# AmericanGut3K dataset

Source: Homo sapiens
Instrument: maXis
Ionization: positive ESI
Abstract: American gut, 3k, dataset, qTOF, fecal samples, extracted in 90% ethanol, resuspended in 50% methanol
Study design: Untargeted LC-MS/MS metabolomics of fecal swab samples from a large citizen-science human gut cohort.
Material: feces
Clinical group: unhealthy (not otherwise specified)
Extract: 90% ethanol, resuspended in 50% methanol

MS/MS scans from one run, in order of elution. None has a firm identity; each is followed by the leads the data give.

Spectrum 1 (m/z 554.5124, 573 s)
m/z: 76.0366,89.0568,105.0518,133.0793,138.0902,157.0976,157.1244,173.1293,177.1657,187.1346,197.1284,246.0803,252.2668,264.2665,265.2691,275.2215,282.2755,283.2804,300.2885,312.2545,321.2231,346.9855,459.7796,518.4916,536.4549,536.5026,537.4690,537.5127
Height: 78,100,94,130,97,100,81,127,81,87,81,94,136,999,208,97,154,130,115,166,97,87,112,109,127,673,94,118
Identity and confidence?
Likely the lipid Cer 34:1;O3 (C34H67NO4, [M+H]+). (p = 0.74).
Peak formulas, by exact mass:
  138.0902 C8H12NO+
  252.2668 C17H34N+
  264.2665 C18H34N+
  275.2215 C15H31O4+
  282.2755 C18H36NO+
  300.2885 C18H38NO2+
  518.4916 C34H64NO2+ loss of 2 H2O
  536.5026 C34H66NO3+ loss of H2O

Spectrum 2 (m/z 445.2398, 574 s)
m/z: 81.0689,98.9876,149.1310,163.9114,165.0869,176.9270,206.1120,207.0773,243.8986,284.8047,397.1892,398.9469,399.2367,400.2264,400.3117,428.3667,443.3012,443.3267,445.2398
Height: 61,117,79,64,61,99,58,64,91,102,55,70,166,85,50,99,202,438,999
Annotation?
Ion formula probably C27H30FN4O+. This scan alone may not settle the call.

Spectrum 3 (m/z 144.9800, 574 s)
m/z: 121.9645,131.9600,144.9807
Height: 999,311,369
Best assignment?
Ion formula probably C2H7ClO3P+. This scan alone may not settle the call. Much of the strong signal is not assigned to this ion.

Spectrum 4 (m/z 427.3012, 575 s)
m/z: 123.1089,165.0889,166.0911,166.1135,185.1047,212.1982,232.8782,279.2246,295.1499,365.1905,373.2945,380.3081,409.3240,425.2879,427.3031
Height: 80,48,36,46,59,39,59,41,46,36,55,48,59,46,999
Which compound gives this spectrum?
Ion formula probably C22H44NaO6+. This scan alone may not settle the call.

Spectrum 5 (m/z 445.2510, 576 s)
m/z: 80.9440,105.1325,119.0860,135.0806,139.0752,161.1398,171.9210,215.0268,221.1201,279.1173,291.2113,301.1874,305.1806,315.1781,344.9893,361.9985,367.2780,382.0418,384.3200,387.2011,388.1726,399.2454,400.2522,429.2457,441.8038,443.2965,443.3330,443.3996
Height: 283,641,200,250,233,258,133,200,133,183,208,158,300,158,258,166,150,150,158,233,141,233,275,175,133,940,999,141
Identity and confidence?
Neutral losses: CH2O2 to 399.2454. Low-mass fragments fit 161.1398 C6H17N4O+.

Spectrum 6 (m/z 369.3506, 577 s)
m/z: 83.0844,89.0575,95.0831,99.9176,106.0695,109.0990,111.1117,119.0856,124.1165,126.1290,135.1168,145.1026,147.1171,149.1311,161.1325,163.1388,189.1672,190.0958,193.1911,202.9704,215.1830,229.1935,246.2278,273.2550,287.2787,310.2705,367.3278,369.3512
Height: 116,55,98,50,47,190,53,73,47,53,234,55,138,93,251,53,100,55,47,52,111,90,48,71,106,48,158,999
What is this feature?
Composition C27H45+; not identified further.

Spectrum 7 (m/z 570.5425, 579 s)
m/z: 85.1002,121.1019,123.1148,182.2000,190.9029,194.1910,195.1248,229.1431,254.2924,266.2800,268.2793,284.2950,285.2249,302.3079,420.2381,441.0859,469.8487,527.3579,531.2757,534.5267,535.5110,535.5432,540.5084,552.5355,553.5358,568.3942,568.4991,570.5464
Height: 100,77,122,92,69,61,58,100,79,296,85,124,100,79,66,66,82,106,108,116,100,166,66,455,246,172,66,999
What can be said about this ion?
A weak lead: Cer 35:0;O3, C35H71NO4, [M+H]+.

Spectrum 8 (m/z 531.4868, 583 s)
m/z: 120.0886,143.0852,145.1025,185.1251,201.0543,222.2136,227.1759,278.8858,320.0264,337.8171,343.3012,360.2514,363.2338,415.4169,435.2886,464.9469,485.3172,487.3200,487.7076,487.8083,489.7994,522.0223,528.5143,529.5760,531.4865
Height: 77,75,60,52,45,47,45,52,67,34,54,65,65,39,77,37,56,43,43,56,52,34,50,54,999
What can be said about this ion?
Ion formula probably C32H64N2NaO2+. Another ion of the same compound would help confirm this.

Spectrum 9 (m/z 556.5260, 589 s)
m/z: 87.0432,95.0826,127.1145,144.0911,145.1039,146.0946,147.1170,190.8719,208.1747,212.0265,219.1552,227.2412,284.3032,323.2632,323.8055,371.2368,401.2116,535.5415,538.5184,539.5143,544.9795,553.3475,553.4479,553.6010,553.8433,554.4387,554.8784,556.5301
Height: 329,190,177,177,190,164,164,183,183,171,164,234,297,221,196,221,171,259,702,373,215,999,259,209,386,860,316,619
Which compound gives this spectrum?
Composition C34H70NO4+; not identified further. This scan alone may not settle the call. Much of the strong signal is not assigned to this ion.

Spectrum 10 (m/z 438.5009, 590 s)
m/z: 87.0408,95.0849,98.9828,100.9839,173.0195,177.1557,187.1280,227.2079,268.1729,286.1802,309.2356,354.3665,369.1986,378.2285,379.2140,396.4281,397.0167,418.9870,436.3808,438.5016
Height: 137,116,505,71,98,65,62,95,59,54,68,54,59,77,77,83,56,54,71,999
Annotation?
Likely inorganic or metal-containing ion. This scan alone may not settle the call. (p = 0.56)

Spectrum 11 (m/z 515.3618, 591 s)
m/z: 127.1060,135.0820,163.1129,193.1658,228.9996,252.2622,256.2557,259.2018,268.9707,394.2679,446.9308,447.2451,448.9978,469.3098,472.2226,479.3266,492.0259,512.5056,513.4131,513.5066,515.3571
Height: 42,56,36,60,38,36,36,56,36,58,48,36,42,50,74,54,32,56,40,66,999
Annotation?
Ion formula probably C28H51O8+. This scan alone may not settle the call.

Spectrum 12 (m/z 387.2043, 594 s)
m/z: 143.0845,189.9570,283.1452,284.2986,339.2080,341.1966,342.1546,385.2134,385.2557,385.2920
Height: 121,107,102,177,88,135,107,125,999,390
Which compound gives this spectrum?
Neutral losses: CH2O2 to 341.1966. Low-mass fragments fit 143.0845 C11H11+.

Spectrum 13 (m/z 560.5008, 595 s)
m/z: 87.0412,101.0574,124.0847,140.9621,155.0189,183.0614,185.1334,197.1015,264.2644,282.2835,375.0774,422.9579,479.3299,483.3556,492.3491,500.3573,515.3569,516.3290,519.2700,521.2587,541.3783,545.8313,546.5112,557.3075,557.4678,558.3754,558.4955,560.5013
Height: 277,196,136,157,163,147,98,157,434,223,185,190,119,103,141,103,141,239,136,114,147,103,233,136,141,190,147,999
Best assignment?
Composition C36H66NO3+; not identified further. This scan alone may not settle the call.

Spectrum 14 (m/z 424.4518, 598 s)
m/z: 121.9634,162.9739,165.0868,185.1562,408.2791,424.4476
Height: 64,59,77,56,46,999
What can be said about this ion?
Composition C28H58NO+; not identified further. This scan alone may not settle the call.

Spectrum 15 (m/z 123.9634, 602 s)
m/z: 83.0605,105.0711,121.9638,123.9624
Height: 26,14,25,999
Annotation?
Likely inorganic or metal-containing ion. This scan alone may not settle the call. (p = 0.78)
